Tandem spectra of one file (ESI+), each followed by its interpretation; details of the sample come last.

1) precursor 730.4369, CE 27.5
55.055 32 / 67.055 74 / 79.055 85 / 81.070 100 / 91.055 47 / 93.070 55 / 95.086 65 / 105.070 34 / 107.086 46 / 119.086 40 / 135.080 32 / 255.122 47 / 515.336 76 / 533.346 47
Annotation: C37H64NO13+; most likely C37H60O13 as [M+NH4]+. No structure assigned. (p = 0.90).
Annotated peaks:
  533.346 C31H49O7+
  255.122 C13H19O5+
  135.080 C9H11O+
  119.086 C9H11+
  107.086 C8H11+
  105.070 C8H9+
  95.086 C7H11+
  93.070 C7H9+
  91.055 C7H7+
  81.070 C6H9+
  79.055 C6H7+
  67.055 C5H7+
  55.055 C4H7+

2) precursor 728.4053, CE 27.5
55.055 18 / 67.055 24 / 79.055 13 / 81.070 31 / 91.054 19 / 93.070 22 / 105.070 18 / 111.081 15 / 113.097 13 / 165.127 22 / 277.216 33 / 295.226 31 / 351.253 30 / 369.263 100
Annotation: Fragments with one fitting formula: 113.097 C7H13O+, 111.081 C7H11O+, 105.070 C8H9+, 93.070 C7H9+, 91.054 C7H7+, 81.070 C6H9+, 79.055 C6H7+, 67.055 C5H7+. Possible markers: 91.054 (benzyl or tropylium).

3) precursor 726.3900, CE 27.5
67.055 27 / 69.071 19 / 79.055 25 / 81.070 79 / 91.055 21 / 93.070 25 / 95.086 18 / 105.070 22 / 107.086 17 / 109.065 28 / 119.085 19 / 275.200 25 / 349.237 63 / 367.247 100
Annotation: Tentative formulas, best first: C33H60NO16+ (score 0.78, explains 93%). Top candidate: [M+NH4]+ of C33H56O16. Assuming C33H60NO16+: assigned ions: 367.247 C21H35O5+, 349.237 C21H33O4+, 275.200 C18H27O2+, 119.085 C9H11+, 109.065 C7H9O+, 107.086 C8H11+, 105.070 C8H9+, 95.086 C7H11+, 93.070 C7H9+, 91.055 C7H7+, 81.070 C6H9+, 79.055 C6H7+, 69.071 C5H9+, 67.055 C5H7+.

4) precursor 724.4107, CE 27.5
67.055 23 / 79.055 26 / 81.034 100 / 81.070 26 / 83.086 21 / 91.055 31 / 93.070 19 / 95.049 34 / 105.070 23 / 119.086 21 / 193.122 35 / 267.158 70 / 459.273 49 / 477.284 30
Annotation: Fragments with one fitting formula: 119.086 C9H11+, 105.070 C8H9+, 95.049 C6H7O+, 93.070 C7H9+, 91.055 C7H7+, 83.086 C6H11+, 81.070 C6H9+, 81.034 C5H5O+, 79.055 C6H7+, 67.055 C5H7+. Possible markers: 91.055 (benzyl or tropylium).

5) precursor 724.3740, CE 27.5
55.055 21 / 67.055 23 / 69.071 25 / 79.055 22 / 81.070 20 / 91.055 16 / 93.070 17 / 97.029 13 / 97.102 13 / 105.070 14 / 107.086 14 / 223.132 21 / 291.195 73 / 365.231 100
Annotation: C33H58NO16+; most likely C33H54O16 as [M+NH4]+. No structure assigned. (p = 0.77).
Annotated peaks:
  365.231 C21H33O5+
  291.195 C18H27O3+
  223.132 C13H19O3+
  107.086 C8H11+
  105.070 C8H9+
  97.102 C7H13+
  97.029 C5H5O2+
  93.070 C7H9+
  91.055 C7H7+
  81.070 C6H9+
  79.055 C6H7+
  69.071 C5H9+
  67.055 C5H7+
  55.055 C4H7+

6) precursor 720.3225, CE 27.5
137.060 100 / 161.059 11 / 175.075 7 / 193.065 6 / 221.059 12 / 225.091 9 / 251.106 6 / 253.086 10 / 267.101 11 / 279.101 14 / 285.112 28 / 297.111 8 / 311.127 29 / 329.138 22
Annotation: C36H50NO14+; most likely C36H46O14 as [M+NH4]+. No structure assigned. (p = 0.83).
Annotated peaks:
  329.138 C19H21O5+
  311.127 C19H19O4+
  297.111 C18H17O4+
  285.112 C17H17O4+
  279.101 C18H15O3+
  267.101 C17H15O3+
  253.086 C16H13O3+
  225.091 C15H13O2+
  221.059 C15H9O2+
  193.065 C14H9O+
  175.075 C11H11O2+
  161.059 C10H9O2+
  137.060 C8H9O2+

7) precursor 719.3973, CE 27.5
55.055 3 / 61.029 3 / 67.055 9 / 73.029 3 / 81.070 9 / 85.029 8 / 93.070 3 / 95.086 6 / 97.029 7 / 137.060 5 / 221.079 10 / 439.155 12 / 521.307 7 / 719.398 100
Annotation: Fragments with one fitting formula: 137.060 C8H9O2+, 97.029 C5H5O2+, 95.086 C7H11+, 93.070 C7H9+, 85.029 C4H5O2+, 81.070 C6H9+, 73.029 C3H5O2+, 67.055 C5H7+.

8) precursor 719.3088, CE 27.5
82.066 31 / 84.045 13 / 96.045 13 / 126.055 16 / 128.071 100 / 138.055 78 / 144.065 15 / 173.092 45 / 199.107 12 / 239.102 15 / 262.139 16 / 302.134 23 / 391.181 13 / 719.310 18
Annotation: C29H47N6O15+; most likely C29H46N6O15 as [M+H]+. No structure assigned. Likely class: Carboxylic acids and derivatives. (p = 0.81).
Structure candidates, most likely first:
  CC(=O)NC1C(O)OC(CO)C(O)C1OC(C)C(=O)NC(C)C(=O)NC(CCC(=O)NC(CCCC(N)C(=O)O)C(=O)NC(C)C(=O)O)C(=O)O as [M+H-H2O]+ (6%)
  CC(=O)NC1C2OCC(O2)C(O)C1OC(C)C(=O)NC(C)C(=O)NC(CCC(=O)NC(CCCC(N)C(=O)O)C(=O)NC(C)C(=O)O)C(=O)O as [M+H]+ (in silico) (6%)
  CC(=O)NC1C2OCC(O2)C(O)C1OC(C)C(=O)NC(C)C(=O)NC(CCC(=O)O)C(=O)NC(CCCC(N)C(=O)O)C(=O)NC(C)C(=O)O as [M+H]+ (3%)
  other (85%)
Annotated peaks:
  719.310 C29H47N6O15+ precursor
  262.139 C10H20N3O5+
  239.102 C11H15N2O4+
  199.107 C9H15N2O3+
  173.092 C7H13N2O3+
  144.065 C6H10NO3+
  138.055 C7H8NO2+
  128.071 C6H10NO2+
  126.055 C6H8NO2+
  96.045 C5H6NO+
  84.045 C4H6NO+
  82.066 C5H8N+

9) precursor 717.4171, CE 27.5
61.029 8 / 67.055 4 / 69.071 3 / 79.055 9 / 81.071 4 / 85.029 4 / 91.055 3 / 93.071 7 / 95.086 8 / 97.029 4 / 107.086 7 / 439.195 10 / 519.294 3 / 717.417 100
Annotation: C38H62NaO11+; most likely C38H62O11 as [M+Na]+. No structure assigned. (p = 0.74).
Annotated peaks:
  717.417 C38H62NaO11+ precursor
  107.086 C8H11+
  97.029 C5H5O2+
  95.086 C7H11+
  93.071 C7H9+
  91.055 C7H7+
  85.029 C4H5O2+
  81.071 C6H9+
  79.055 C6H7+
  69.071 C5H9+
  67.055 C5H7+
  61.029 C2H5O2+

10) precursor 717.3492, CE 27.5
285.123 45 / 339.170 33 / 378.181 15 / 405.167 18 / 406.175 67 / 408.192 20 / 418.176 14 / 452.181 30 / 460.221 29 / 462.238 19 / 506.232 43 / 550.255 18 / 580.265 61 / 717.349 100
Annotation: Unknown.

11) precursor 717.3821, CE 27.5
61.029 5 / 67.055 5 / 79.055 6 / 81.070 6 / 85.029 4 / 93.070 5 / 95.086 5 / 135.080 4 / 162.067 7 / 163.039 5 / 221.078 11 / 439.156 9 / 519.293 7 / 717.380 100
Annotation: C37H58NaO12+; most likely C37H58O12 as [M+Na]+. No structure assigned. (p = 0.74).
Annotated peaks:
  717.380 C37H58NaO12+ precursor
  519.293 C27H44NaO8+
  439.156 C19H28NaO10+
  221.078 C10H14NaO4+
  163.039 C9H7O3+
  162.067 C10H10O2+•
  135.080 C9H11O+
  95.086 C7H11+
  93.070 C7H9+
  85.029 C4H5O2+
  81.070 C6H9+
  79.055 C6H7+
  67.055 C5H7+
  61.029 C2H5O2+

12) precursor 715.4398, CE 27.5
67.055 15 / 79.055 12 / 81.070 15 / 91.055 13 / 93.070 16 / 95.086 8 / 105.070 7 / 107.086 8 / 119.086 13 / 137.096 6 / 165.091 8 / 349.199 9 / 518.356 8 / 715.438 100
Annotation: Fragments with one fitting formula: 165.091 C10H13O2+, 137.096 C9H13O+, 119.086 C9H11+, 107.086 C8H11+, 105.070 C8H9+, 95.086 C7H11+, 93.070 C7H9+, 91.055 C7H7+, 81.070 C6H9+, 79.055 C6H7+. Possible markers: 91.055 (benzyl or tropylium).

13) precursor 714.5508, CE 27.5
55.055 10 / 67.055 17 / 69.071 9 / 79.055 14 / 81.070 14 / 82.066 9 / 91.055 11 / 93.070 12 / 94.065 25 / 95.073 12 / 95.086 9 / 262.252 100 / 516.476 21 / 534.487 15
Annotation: A weak lead: HexCer 34:2;O3, C40H75NO9, [M+H]+. (p = 0.60).
Annotated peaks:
  534.487 C34H64NO3+
  516.476 C34H62NO2+
  262.252 C18H32N+
  95.086 C7H11+
  94.065 C6H8N+
  93.070 C7H9+
  91.055 C7H7+
  82.066 C5H8N+
  81.070 C6H9+
  79.055 C6H7+
  69.071 C5H9+
  67.055 C5H7+
  55.055 C4H7+

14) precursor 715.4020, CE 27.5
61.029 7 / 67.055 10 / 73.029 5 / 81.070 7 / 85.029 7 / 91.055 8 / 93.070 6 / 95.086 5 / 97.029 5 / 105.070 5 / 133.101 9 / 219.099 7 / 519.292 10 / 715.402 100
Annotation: C38H60NaO11+; most likely C38H60O11 as [M+Na]+. No structure assigned. (p = 0.76).
Annotated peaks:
  715.402 C38H60NaO11+ precursor
  519.292 C27H44NaO8+
  219.099 C11H16NaO3+
  133.101 C10H13+
  105.070 C8H9+
  97.029 C5H5O2+
  95.086 C7H11+
  93.070 C7H9+
  91.055 C7H7+
  85.029 C4H5O2+
  81.070 C6H9+
  73.029 C3H5O2+
  67.055 C5H7+
  61.029 C2H5O2+

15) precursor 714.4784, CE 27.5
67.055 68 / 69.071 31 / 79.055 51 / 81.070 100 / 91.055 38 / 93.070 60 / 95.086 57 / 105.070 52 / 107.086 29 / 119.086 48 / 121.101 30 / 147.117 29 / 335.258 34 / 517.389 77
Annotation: Fragments with one fitting formula: 147.117 C11H15+, 121.101 C9H13+, 119.086 C9H11+, 107.086 C8H11+, 105.070 C8H9+, 95.086 C7H11+, 93.070 C7H9+, 91.055 C7H7+, 81.070 C6H9+, 79.055 C6H7+, 69.071 C5H9+. Possible markers: 91.055 (benzyl or tropylium).

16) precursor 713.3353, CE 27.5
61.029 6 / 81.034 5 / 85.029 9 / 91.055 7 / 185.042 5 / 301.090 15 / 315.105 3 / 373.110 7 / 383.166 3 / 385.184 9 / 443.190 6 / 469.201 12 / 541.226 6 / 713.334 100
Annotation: Ion formula probably C33H54NaO15+. (p = 0.63).
Annotated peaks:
  713.334 C33H54NaO15+ precursor
  385.184 C17H30NaO8+
  373.110 C14H22NaO10+
  315.105 C12H20NaO8+
  301.090 C11H18NaO8+
  185.042 C6H10NaO5+
  91.055 C7H7+
  85.029 C4H5O2+
  81.034 C5H5O+
  61.029 C2H5O2+

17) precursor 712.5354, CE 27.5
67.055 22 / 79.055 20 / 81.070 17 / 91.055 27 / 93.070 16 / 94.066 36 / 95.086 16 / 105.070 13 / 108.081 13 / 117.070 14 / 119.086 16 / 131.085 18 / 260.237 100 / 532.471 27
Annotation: A weak lead: HexCer 34:3;O3, C40H73NO9, [M+H]+. (p = 0.67).
Annotated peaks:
  260.237 C18H30N+
  131.085 C10H11+
  119.086 C9H11+
  117.070 C9H9+
  108.081 C7H10N+
  105.070 C8H9+
  95.086 C7H11+
  94.066 C6H8N+
  93.070 C7H9+
  91.055 C7H7+
  81.070 C6H9+
  79.055 C6H7+
  67.055 C5H7+

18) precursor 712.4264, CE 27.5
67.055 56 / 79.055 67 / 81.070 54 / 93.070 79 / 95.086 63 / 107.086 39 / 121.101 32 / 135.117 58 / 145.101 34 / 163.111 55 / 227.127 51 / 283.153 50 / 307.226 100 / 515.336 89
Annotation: C37H62NO12+; most likely C37H58O12 as [M+NH4]+. No structure assigned. (p = 0.85).
Annotated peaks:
  515.336 C31H47O6+
  307.226 C19H31O3+
  283.153 C15H23O5+
  227.127 C12H19O4+
  163.111 C11H15O+
  145.101 C11H13+
  135.117 C10H15+
  121.101 C9H13+
  107.086 C8H11+
  95.086 C7H11+
  93.070 C7H9+
  81.070 C6H9+
  79.055 C6H7+
  67.055 C5H7+

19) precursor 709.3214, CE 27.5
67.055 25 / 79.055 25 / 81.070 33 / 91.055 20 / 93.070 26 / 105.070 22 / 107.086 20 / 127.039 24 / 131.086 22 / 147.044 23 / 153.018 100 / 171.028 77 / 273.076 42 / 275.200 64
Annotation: Tentative formulas, best first: C39H49O12+ (score 0.60, explains 100%). Top candidate: [M+H]+ of C39H48O12. Assuming C39H49O12+: fragment formulas: 275.200 C18H27O2+, 273.076 C15H13O5+, 171.028 C7H7O5+, 153.018 C7H5O4+, 147.044 C9H7O2+, 131.086 C10H11+, 127.039 C6H7O3+, 107.086 C8H11+, 105.070 C8H9+, 93.070 C7H9+, 91.055 C7H7+, 81.070 C6H9+, 79.055 C6H7+, 67.055 C5H7+.

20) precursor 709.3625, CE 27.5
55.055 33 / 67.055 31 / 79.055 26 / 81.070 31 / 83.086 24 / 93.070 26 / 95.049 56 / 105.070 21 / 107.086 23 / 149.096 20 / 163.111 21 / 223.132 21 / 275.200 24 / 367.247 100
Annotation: Fragments with one fitting formula: 149.096 C10H13O+, 107.086 C8H11+, 105.070 C8H9+, 95.049 C6H7O+, 93.070 C7H9+, 83.086 C6H11+, 81.070 C6H9+, 79.055 C6H7+, 67.055 C5H7+.

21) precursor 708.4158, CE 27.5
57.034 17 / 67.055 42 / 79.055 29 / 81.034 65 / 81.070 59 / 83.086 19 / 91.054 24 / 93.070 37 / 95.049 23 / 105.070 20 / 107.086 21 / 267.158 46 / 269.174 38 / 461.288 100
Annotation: Ion formula probably C34H62NO14+. (p = 0.77).
Annotated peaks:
  269.174 C15H25O4+
  267.158 C15H23O4+
  107.086 C8H11+
  105.070 C8H9+
  95.049 C6H7O+
  93.070 C7H9+
  91.054 C7H7+
  83.086 C6H11+
  81.070 C6H9+
  81.034 C5H5O+
  79.055 C6H7+
  67.055 C5H7+
  57.034 C3H5O+

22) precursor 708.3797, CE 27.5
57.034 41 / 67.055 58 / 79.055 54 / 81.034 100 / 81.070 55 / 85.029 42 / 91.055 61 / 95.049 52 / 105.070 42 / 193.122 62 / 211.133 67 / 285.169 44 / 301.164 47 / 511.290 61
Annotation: C33H58NO15+; most likely C33H54O15 as [M+NH4]+. No structure assigned. (p = 0.88).
Annotated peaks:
  511.290 C27H43O9+
  301.164 C15H25O6+
  285.169 C15H25O5+
  211.133 C12H19O3+
  193.122 C12H17O2+
  105.070 C8H9+
  95.049 C6H7O+
  91.055 C7H7+
  85.029 C4H5O2+
  81.070 C6H9+
  81.034 C5H5O+
  79.055 C6H7+
  67.055 C5H7+
  57.034 C3H5O+

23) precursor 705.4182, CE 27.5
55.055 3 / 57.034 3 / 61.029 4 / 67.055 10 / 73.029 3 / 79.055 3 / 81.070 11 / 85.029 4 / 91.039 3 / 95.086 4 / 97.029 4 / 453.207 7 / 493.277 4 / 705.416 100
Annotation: Fragments with one fitting formula: 97.029 C5H5O2+, 95.086 C7H11+, 91.039 C3H7O3+, 85.029 C4H5O2+, 81.070 C6H9+, 79.055 C6H7+, 73.029 C3H5O2+, 67.055 C5H7+, 61.029 C2H5O2+, 55.055 C4H7+.

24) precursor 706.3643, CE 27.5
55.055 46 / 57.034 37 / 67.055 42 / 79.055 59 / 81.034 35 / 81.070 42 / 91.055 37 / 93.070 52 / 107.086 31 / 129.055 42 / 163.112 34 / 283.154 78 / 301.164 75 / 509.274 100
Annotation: A weak lead: MGDG 24:5;O5, C33H52O15, [M+NH4]+. (p = 0.51).
Annotated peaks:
  509.274 C27H41O9+
  301.164 C15H25O6+
  283.154 C15H23O5+
  163.112 C11H15O+
  129.055 C6H9O3+
  107.086 C8H11+
  93.070 C7H9+
  91.055 C7H7+
  81.070 C6H9+
  81.034 C5H5O+
  79.055 C6H7+
  67.055 C5H7+
  57.034 C3H5O+
  55.055 C4H7+

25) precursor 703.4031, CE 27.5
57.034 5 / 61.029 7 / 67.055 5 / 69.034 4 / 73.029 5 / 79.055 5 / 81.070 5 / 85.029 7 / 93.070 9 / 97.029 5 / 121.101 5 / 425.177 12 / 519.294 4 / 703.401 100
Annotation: C37H60NaO11+; most likely C37H60O11 as [M+Na]+. No structure assigned. (p = 0.78).
Annotated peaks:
  703.401 C37H60NaO11+ precursor
  425.177 C19H30NaO9+
  121.101 C9H13+
  97.029 C5H5O2+
  93.070 C7H9+
  85.029 C4H5O2+
  81.070 C6H9+
  79.055 C6H7+
  73.029 C3H5O2+
  69.034 C4H5O+
  67.055 C5H7+
  61.029 C2H5O2+
  57.034 C3H5O+

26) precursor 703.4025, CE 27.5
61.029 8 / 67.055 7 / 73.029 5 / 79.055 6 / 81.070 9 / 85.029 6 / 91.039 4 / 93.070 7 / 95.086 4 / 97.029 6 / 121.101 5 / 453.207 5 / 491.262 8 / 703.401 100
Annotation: Fragments with one fitting formula: 121.101 C9H13+, 97.029 C5H5O2+, 95.086 C7H11+, 93.070 C7H9+, 91.039 C3H7O3+, 85.029 C4H5O2+, 81.070 C6H9+, 79.055 C6H7+, 73.029 C3H5O2+, 67.055 C5H7+.

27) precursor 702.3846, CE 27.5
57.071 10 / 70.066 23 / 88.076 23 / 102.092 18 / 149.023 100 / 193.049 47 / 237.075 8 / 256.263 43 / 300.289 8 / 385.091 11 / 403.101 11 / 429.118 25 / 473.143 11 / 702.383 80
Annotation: Tentative formulas, best first: C38H56NO11+ (score 0.56, explains 93%). Assuming C38H56NO11+: assigned ions: 473.143 C24H25O10+, 429.118 C22H21O9+, 403.101 C20H19O9+, 385.091 C20H17O8+, 300.289 C18H38NO2+, 256.263 C16H34NO+, 237.075 C12H13O5+, 193.049 C10H9O4+, 149.023 C8H5O3+, 102.092 C5H12NO+, 88.076 C4H10NO+, 70.066 C4H8N+, 57.071 C4H9+.

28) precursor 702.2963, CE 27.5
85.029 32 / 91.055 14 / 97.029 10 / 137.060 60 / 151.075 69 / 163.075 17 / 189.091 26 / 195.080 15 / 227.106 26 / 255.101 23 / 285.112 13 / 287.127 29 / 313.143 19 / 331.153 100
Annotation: C32H48NO16+; most likely C32H44O16 as [M+NH4]+. No structure assigned. Likely class: 2-arylbenzofuran flavonoids. (p = 0.89).
Annotated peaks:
  331.153 C19H23O5+
  313.143 C19H21O4+
  287.127 C17H19O4+
  285.112 C17H17O4+
  255.101 C16H15O3+
  227.106 C15H15O2+
  195.080 C14H11O+
  189.091 C12H13O2+
  163.075 C10H11O2+
  151.075 C9H11O2+
  137.060 C8H9O2+
  97.029 C5H5O2+
  91.055 C7H7+
  85.029 C4H5O2+

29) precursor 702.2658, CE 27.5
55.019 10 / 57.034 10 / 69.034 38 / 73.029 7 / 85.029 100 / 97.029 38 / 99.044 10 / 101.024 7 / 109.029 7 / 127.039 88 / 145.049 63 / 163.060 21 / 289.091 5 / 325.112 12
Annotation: Fragments with one fitting formula: 127.039 C6H7O3+, 109.029 C6H5O2+, 101.024 C4H5O3+, 99.044 C5H7O2+, 97.029 C5H5O2+, 85.029 C4H5O2+, 73.029 C3H5O2+, 69.034 C4H5O+. Tentative formulas, best first: C37H40N3O11+ (score 0.10, explains 89%).

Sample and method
Study organism: Cycas revoluta
Instrument: Q Exactive
Project: Reference metabolome of Cycas revoluta, several tissues, redundant spectra removed
